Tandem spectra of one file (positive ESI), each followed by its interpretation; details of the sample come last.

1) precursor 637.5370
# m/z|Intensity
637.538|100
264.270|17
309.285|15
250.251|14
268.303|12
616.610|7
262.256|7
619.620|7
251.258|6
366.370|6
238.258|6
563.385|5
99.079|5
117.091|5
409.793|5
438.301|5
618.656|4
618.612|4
Low-mass fragments fit 117.091 C6H13O2+. Retention time: 9.9 min.

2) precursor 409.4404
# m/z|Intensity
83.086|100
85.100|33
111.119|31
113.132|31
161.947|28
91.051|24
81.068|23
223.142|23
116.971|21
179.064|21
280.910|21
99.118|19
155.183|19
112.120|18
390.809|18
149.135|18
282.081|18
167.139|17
Low-mass fragments fit 113.132 C8H17+, 83.086 C6H11+. Retention time: 8.9 min.

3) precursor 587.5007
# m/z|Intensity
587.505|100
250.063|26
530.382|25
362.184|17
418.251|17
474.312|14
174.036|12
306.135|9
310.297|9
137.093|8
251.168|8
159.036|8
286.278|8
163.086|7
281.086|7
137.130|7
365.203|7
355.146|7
Low-mass fragments fit 163.086 C9H11N2O+. Retention time: 9.7 min.

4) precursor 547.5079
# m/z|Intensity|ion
529.499|100|C36H65O2+
530.496|31|
265.259|29|
95.084|27|
83.085|26|C6H11+
107.086|22|C8H11+
545.375|21|
97.102|19|C7H13+
121.100|19|
547.504|17|C36H67O3+ precursor
81.070|16|C6H9+
247.250|16|
109.099|16|
511.480|11|
111.079|10|
237.129|10|
151.144|9|
296.270|9|
Best ion formula, uncertain: C36H67O3+. A better scan would help confirm this. Retention time: 9.8 min.

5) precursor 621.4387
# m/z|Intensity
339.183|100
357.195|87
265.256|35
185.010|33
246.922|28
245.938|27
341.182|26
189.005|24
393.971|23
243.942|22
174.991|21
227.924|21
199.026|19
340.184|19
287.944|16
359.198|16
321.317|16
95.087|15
No annotation. Retention time: 9.8 min.

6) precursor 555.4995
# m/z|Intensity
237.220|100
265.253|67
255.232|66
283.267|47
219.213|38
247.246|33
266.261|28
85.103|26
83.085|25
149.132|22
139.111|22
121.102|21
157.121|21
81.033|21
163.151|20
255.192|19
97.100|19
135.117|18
Best ion formula, uncertain: C34H67O5+. Retention time: 9.0 min.

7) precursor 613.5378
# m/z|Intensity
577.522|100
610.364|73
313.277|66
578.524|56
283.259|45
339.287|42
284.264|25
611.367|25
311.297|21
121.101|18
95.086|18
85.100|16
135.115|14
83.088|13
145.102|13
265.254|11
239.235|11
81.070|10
Low-mass fragments fit 95.086 C7H11+, 81.070 C6H9+. Retention time: 9.7 min.

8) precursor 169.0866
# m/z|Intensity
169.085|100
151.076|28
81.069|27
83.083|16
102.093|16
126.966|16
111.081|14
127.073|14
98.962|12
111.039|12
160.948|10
Best ion formula, uncertain: C9H13O3+. Retention time: 8.7 min.

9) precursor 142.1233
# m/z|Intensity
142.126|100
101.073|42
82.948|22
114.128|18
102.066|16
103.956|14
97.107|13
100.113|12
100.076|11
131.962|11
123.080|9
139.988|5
Precursor loses CO to 114.128, C2H2O to 100.113, C3H6 to 100.076. Low-mass fragments fit 114.128 C7H16N+, 100.076 C5H10NO+. Retention time: 10.0 min.

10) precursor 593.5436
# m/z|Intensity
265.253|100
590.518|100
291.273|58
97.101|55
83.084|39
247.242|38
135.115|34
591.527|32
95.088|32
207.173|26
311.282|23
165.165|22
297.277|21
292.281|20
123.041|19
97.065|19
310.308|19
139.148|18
Low-mass fragments fit 139.148 C10H19+, 97.101 C7H13+, 97.065 C6H9O+. Retention time: 10.0 min.

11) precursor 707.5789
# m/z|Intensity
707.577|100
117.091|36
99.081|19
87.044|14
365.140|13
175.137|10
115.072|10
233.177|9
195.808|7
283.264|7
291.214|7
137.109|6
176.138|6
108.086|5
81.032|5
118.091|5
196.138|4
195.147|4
Low-mass fragments fit 117.091 C6H13O2+, 99.081 C6H11O+, 87.044 C4H7O2+. Retention time: 9.6 min.

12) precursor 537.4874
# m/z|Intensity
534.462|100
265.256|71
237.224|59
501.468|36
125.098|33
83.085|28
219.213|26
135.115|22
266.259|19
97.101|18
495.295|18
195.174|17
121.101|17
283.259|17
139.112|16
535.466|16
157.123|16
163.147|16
Composition C34H65O4+; not identified further. A better scan would help confirm this. Retention time: 8.2 min.

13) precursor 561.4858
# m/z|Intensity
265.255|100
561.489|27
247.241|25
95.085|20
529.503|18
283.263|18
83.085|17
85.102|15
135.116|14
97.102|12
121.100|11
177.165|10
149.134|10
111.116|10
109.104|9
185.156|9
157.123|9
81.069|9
Best ion formula, uncertain: C34H66NaO4+. Another ion of the same compound would help confirm this. Retention time: 9.7 min.

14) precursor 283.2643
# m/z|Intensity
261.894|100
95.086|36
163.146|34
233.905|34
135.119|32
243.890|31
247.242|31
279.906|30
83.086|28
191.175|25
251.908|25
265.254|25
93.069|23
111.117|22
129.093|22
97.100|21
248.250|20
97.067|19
Best ion formula, uncertain: C18H35O2+. Some main peaks are unassigned, so the spectrum may be mixed. Retention time: 9.7 min.

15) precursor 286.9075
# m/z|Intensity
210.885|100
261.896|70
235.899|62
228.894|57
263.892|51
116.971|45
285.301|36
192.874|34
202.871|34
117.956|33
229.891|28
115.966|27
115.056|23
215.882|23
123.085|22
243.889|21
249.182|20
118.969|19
Likely inorganic or metal-containing ion. Retention time: 8.8 min.

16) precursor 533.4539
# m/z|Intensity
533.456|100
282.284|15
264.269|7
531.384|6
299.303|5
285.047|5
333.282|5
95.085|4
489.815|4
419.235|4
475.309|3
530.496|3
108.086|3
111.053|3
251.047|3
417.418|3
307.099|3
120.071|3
Best ion formula, uncertain: C29H61N2O6+. A better scan would help confirm this. Retention time: 9.9 min.

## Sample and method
Organism or sample type: Homo sapiens
MS platform: maXis
Clinical group: rotavirus vaccine responder
Extract: ethanol extraction
Material: stool
Recent antibiotic use: <6 months
Dataset: CMI - UVA Fecal Metabolomics 10.11.2018
MassIVE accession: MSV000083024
